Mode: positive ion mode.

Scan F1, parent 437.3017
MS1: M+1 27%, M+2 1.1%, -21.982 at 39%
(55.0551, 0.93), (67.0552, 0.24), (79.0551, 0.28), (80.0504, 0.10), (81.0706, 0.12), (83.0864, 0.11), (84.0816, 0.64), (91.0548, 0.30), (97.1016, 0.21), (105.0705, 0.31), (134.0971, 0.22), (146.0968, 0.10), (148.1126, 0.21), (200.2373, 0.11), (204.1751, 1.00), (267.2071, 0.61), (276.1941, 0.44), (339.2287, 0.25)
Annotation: Likely formula C24H40N2O5 ([M+H]+, ion C24H41N2O5+). Retention 4.3 min. Collision energy 60.
Fragment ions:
  55.0551 C4H7+
  67.0552 C5H7+
  79.0551 C6H7+
  80.0504 C5H6N+
  81.0706 C6H9+
  83.0864 C6H11+
  84.0816 C5H10N+
  91.0548 C7H7+
  97.1016 C7H13+
  105.0705 C8H9+
  134.0971 C9H12N+
  146.0968 C10H12N+
  148.1126 C10H14N+
  204.1751 C14H22N+
  339.2287 C18H31N2O4+

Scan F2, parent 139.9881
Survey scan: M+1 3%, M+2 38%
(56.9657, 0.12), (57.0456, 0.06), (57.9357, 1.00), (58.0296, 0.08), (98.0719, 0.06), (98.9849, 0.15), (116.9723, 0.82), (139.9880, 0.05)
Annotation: Reads as inorganic or metal-containing ion. Retention 4.4 min. Collision energy 60.

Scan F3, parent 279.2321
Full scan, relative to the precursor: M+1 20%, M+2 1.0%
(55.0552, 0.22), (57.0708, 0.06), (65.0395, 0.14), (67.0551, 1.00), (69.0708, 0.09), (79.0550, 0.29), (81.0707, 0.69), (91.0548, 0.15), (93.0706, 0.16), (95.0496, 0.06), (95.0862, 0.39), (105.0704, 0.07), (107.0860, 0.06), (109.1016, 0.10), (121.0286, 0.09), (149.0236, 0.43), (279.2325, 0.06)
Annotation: Tentatively the lipid FA 18:2;O (C18H32O3, [M+H-H2O]+). Retention 4.4 min. Collision energy 60.
Fragment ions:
  55.0552 C4H7+
  57.0708 C4H9+
  65.0395 C5H5+
  67.0551 C5H7+
  69.0708 C5H9+
  79.0550 C6H7+
  81.0707 C6H9+
  91.0548 C7H7+
  93.0706 C7H9+
  95.0496 C6H7O+
  95.0862 C7H11+
  105.0704 C8H9+
  107.0860 C8H11+
  109.1016 C8H13+
  279.2325 precursor

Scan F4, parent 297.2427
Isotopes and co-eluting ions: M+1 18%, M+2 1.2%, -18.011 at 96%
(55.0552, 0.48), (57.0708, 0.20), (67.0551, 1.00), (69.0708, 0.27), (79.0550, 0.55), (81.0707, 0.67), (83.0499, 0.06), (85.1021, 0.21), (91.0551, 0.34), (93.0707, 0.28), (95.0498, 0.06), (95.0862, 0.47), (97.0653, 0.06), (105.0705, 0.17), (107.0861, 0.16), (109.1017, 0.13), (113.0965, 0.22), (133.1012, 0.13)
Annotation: Tentatively the lipid FA 18:2;O (C18H32O3, [M+H]+). Retention 4.4 min. Collision energy 60.
Fragment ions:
  55.0552 C4H7+
  57.0708 C4H9+
  67.0551 C5H7+
  69.0708 C5H9+
  79.0550 C6H7+
  81.0707 C6H9+
  83.0499 C5H7O+
  85.1021 C6H13+
  91.0551 C7H7+
  93.0707 C7H9+
  95.0498 C6H7O+
  95.0862 C7H11+
  97.0653 C6H9O+
  105.0705 C8H9+
  107.0861 C8H11+
  109.1017 C8H13+
  113.0965 C7H13O+
  133.1012 C10H13+

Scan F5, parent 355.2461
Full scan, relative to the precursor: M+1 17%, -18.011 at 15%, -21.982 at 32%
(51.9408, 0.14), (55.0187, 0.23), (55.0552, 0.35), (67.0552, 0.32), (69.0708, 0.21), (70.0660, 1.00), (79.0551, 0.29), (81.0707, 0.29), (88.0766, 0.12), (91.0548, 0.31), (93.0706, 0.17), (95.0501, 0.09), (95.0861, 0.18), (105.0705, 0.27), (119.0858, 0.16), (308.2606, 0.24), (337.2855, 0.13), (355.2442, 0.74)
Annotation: Small ions: 119.0858 C9H11+, 105.0705 C8H9+, 95.0861 C7H11+, 95.0501 C6H7O+, 93.0706 C7H9+, 91.0548 C7H7+, 88.0766 C4H10NO+, 81.0707 C6H9+, 79.0551 C6H7+, 70.0660 C4H8N+, 69.0708 C5H9+, 55.0187 C3H3O+. Possible markers: 91.0548 (benzyl or tropylium), 70.0660 (proline immonium). Formula: undetermined. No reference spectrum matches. Retention 4.5 min. Collision energy 60.

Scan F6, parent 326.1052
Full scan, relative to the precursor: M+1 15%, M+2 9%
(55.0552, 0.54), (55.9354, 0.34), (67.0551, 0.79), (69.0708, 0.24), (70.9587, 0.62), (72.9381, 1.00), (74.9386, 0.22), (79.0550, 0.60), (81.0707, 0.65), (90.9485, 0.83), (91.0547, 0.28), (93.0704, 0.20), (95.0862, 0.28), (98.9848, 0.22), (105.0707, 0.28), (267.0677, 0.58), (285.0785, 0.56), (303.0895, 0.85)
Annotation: Reads as iron adduct ion (FeC14H24NO4+). Retention 4.5 min. Collision energy 60.

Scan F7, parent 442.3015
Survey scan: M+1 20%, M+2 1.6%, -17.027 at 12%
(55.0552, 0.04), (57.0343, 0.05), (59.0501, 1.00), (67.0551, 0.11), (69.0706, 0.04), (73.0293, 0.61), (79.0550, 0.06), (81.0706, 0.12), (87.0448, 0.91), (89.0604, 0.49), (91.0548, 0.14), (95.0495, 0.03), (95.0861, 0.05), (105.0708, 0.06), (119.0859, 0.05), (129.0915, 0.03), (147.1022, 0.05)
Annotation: Small ions: 147.1022 C7H15O3+, 119.0859 C9H11+, 105.0708 C8H9+, 95.0861 C7H11+, 91.0548 C7H7+, 89.0604 C4H9O2+, 87.0448 C4H7O2+, 81.0706 C6H9+, 79.0550 C6H7+, 73.0293 C3H5O2+, 67.0551 C5H7+. Possible markers: 89.0604 (polyethylene glycol unit). Formula: undetermined. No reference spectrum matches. Retention 4.5 min. Collision energy 60.

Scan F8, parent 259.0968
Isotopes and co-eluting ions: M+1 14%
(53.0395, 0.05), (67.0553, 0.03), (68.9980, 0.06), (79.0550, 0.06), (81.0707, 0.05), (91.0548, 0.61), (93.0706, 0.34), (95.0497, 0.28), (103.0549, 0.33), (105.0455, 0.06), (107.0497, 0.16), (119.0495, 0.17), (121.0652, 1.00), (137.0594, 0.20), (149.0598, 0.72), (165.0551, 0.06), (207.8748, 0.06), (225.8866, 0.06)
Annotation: Small ions: 121.0652 C8H9O+, 107.0497 C7H7O+, 105.0455 C6H5N2+, 103.0549 C8H7+, 95.0497 C6H7O+, 93.0706 C7H9+, 91.0548 C7H7+, 79.0550 C6H7+. Possible markers: 91.0548 (benzyl or tropylium). Formula: undetermined. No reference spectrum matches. Retention 4.6 min. Collision energy 60.

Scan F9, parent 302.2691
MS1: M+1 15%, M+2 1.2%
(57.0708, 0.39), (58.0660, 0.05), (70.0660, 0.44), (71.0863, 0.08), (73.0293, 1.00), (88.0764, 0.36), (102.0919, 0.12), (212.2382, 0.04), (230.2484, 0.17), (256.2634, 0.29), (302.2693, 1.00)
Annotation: Likely formula C17H35NO3 ([M+H]+, ion C17H36NO3+). Retention 4.6 min. Collision energy 60.
Fragment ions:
  57.0708 C4H9+
  58.0660 C3H8N+
  70.0660 C4H8N+
  71.0863 C5H11+
  73.0293 C3H5O2+
  88.0764 C4H10NO+
  102.0919 C5H12NO+
  212.2382 C14H30N+
  230.2484 C14H32NO+
  302.2693 precursor

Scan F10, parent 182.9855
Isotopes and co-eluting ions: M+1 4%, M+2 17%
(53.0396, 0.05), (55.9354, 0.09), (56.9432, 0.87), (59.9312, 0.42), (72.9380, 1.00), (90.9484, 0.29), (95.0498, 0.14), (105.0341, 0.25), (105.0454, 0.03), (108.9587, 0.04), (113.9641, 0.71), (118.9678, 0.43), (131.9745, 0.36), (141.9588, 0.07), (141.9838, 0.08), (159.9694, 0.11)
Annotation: Reads as inorganic or metal-containing ion. Retention 4.6 min. Collision energy 60.

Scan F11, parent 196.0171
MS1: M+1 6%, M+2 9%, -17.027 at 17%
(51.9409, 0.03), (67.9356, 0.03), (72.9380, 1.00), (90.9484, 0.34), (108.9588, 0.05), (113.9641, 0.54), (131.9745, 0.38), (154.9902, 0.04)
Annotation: Reads as inorganic or metal-containing ion. Retention 4.6 min. Collision energy 60.

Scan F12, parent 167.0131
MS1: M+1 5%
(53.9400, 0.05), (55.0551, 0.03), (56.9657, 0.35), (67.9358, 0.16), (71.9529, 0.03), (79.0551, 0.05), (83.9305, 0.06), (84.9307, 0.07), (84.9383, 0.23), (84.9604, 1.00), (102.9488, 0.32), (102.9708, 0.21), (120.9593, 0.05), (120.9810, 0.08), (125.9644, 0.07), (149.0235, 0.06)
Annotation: Reads as inorganic or metal-containing ion. Retention 4.7 min. Collision energy 60.

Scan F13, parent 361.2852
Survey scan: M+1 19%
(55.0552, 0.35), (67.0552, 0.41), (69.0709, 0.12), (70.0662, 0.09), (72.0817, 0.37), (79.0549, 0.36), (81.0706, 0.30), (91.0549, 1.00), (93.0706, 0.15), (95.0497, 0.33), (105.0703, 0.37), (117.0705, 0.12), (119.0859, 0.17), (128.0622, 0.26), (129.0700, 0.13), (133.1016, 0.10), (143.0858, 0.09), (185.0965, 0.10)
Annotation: Best ion formula, uncertain: C22H37N2O2+. This ion alone may not settle the call. Retention 4.7 min. Collision energy 60.
Fragment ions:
  55.0552 C4H7+
  67.0552 C5H7+
  69.0709 C5H9+
  70.0662 C4H8N+
  72.0817 C4H10N+
  79.0549 C6H7+
  81.0706 C6H9+
  91.0549 C7H7+
  93.0706 C7H9+
  95.0497 C6H7O+
  105.0703 C8H9+
  117.0705 C9H9+
  119.0859 C9H11+
  128.0622 C10H8+•
  129.0700 C10H9+
  133.1016 C10H13+
  143.0858 C11H11+
  185.0965 C13H13O+

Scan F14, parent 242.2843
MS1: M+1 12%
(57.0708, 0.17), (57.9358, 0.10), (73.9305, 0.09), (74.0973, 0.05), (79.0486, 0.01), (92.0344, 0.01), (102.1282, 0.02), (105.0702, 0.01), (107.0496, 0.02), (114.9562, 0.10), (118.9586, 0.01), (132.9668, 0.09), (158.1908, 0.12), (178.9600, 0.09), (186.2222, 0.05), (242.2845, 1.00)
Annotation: Composition C16H36N+; not identified further. Retention 4.7 min. Collision energy 60.

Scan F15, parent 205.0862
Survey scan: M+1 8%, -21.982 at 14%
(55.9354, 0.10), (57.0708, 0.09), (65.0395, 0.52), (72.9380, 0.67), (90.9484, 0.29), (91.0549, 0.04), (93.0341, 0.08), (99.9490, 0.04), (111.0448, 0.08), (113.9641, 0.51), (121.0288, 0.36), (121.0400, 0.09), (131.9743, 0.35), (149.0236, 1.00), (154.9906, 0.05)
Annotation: [M+H-H2O]+ of C12H14O4; probably Monobutyl phthalate, CCCCOC(=O)c1ccccc1C(=O)O or a near isomer. Retention 4.7 min. Collision energy 60.
Structure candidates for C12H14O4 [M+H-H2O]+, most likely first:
  Monobutyl phthalate, CCCCOC(=O)c1ccccc1C(=O)O, p=46%
  not listed, p=54%
Fragment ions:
  57.0708 C4H9+
  65.0395 C5H5+
  93.0341 C6H5O+
  111.0448 C6H7O2+
  121.0288 C7H5O2+
  149.0236 C8H5O3+

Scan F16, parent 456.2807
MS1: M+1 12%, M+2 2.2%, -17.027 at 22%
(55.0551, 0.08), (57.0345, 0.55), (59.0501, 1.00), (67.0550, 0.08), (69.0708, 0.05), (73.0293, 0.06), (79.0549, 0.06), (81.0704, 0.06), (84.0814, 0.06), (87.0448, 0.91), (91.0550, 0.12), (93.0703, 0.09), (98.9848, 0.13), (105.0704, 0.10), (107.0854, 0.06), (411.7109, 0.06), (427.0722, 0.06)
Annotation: Small ions: 105.0704 C8H9+, 93.0703 C7H9+, 91.0550 C7H7+, 87.0448 C4H7O2+, 84.0814 C5H10N+, 81.0704 C6H9+, 79.0549 C6H7+, 73.0293 C3H5O2+, 67.0550 C5H7+, 55.0551 C4H7+. Formula: undetermined. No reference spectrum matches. Retention 4.7 min. Collision energy 60.

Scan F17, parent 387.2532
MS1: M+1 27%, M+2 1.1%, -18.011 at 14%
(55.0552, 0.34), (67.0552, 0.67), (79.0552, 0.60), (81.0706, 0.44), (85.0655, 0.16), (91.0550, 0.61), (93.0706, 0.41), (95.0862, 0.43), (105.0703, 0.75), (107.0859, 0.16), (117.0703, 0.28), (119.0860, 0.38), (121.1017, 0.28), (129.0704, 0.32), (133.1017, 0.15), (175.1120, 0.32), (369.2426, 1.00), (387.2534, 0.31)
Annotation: Composition C24H35O4+; not identified further. Retention 4.8 min. Collision energy 60.
Fragment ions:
  55.0552 C4H7+
  67.0552 C5H7+
  79.0552 C6H7+
  81.0706 C6H9+
  85.0655 C5H9O+
  91.0550 C7H7+
  93.0706 C7H9+
  95.0862 C7H11+
  105.0703 C8H9+
  107.0859 C8H11+
  117.0703 C9H9+
  119.0860 C9H11+
  121.1017 C9H13+
  129.0704 C10H9+
  133.1017 C10H13+
  175.1120 C12H15O+
  387.2534 precursor

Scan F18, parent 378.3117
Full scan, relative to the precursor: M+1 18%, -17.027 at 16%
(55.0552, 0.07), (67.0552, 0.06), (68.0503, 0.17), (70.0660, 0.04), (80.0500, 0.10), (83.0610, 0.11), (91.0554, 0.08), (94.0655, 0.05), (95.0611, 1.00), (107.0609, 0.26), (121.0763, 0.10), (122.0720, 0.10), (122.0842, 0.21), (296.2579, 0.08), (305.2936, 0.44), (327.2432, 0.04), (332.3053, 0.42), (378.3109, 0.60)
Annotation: Small ions: 122.0720 C6H8N3+, 121.0763 C7H9N2+, 107.0609 C6H7N2+, 95.0611 C5H7N2+, 94.0655 C6H8N+, 83.0610 C4H7N2+, 80.0500 C5H6N+, 68.0503 C4H6N+, 67.0552 C5H7+. Formula: undetermined. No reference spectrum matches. Retention 4.8 min. Collision energy 60.

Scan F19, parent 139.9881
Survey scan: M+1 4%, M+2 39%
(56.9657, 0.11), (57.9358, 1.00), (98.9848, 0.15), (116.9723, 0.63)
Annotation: Reads as inorganic or metal-containing ion. Retention 4.8 min. Collision energy 60.

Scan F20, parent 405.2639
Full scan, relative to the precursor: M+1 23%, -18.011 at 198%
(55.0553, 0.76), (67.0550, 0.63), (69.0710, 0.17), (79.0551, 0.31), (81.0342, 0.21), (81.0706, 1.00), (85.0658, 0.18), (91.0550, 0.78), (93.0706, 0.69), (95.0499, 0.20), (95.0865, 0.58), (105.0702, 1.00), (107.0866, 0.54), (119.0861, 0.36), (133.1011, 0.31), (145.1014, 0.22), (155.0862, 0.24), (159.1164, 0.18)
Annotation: Likely formula C24H36O5 ([M+H]+, ion C24H37O5+). Retention 4.8 min. Collision energy 60.
Fragment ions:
  55.0553 C4H7+
  67.0550 C5H7+
  69.0710 C5H9+
  79.0551 C6H7+
  81.0342 C5H5O+
  81.0706 C6H9+
  85.0658 C5H9O+
  91.0550 C7H7+
  93.0706 C7H9+
  95.0499 C6H7O+
  95.0865 C7H11+
  105.0702 C8H9+
  107.0866 C8H11+
  119.0861 C9H11+
  133.1011 C10H13+
  145.1014 C11H13+
  155.0862 C12H11+

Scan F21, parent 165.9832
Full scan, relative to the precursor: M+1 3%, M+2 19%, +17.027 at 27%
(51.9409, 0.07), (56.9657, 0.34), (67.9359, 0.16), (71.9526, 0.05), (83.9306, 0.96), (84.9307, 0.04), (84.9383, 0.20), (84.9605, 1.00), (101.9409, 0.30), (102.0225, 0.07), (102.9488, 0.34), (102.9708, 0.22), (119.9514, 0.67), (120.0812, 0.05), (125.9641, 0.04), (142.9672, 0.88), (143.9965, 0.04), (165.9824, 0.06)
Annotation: Reads as inorganic or metal-containing ion. Retention 4.8 min. Collision energy 60.

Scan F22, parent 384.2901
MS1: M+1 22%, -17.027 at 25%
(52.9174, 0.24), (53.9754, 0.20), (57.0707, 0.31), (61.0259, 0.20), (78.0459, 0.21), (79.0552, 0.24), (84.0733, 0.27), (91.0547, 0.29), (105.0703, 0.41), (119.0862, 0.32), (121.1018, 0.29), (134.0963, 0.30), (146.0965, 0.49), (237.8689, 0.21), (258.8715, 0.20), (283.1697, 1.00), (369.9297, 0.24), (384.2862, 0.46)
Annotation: Best ion formula, uncertain: C25H38NO2+. Retention 4.9 min. Collision energy 60.
Fragment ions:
  57.0707 C4H9+
  78.0459 C6H6+•
  79.0552 C6H7+
  91.0547 C7H7+
  105.0703 C8H9+
  119.0862 C9H11+
  121.1018 C9H13+
  134.0963 C9H12N+
  146.0965 C10H12N+

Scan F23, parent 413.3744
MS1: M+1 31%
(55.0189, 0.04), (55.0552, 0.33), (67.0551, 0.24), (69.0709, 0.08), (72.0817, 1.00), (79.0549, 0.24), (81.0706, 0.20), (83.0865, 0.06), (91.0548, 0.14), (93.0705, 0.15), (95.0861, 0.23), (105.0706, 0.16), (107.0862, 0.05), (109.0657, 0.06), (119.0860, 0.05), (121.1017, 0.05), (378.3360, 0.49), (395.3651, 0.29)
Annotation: Likely formula C24H48N2O3 ([M+H]+, ion C24H49N2O3+). Retention 4.9 min. Collision energy 60.
Fragment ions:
  55.0189 C3H3O+
  55.0552 C4H7+
  67.0551 C5H7+
  69.0709 C5H9+
  72.0817 C4H10N+
  79.0549 C6H7+
  81.0706 C6H9+
  83.0865 C6H11+
  91.0548 C7H7+
  93.0705 C7H9+
  95.0861 C7H11+
  105.0706 C8H9+
  107.0862 C8H11+
  109.0657 C7H9O+
  119.0860 C9H11+
  121.1017 C9H13+
  395.3651 C24H47N2O2+

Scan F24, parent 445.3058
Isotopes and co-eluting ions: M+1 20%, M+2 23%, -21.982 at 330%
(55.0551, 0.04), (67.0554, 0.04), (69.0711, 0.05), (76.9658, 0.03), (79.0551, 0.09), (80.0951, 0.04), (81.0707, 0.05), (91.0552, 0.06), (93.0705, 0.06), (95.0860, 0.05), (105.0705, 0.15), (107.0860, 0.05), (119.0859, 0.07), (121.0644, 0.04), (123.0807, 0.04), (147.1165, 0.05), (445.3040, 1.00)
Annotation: Small ions: 123.0807 C8H11O+, 119.0859 C9H11+, 107.0860 C8H11+, 105.0705 C8H9+, 95.0860 C7H11+, 93.0705 C7H9+, 91.0552 C7H7+, 81.0707 C6H9+, 79.0551 C6H7+, 55.0551 C4H7+. Possible markers: 91.0552 (benzyl or tropylium). Formula: undetermined. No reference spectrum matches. Retention 4.9 min. Collision energy 60.

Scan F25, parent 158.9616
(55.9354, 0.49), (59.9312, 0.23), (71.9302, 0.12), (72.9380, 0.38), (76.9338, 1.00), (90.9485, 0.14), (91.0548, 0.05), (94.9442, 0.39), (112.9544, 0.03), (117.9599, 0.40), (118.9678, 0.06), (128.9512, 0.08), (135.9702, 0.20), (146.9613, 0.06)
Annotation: Reads as inorganic or metal-containing ion. The spectrum may be mixed. Retention 5.0 min. Collision energy 60.

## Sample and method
Organism: Rattus norvegicus
Mass spectrometer: Thermo Q Exactive Orbitrap
Sample: treatment: normal saline (control); material: feces; health: healthy control; duration: 2 weeks; chromatography: Reversed phase; ACQUITY UPLC HSS T3 (100 x 2.1mm, 1.8um); concentration: 0.90%
Project: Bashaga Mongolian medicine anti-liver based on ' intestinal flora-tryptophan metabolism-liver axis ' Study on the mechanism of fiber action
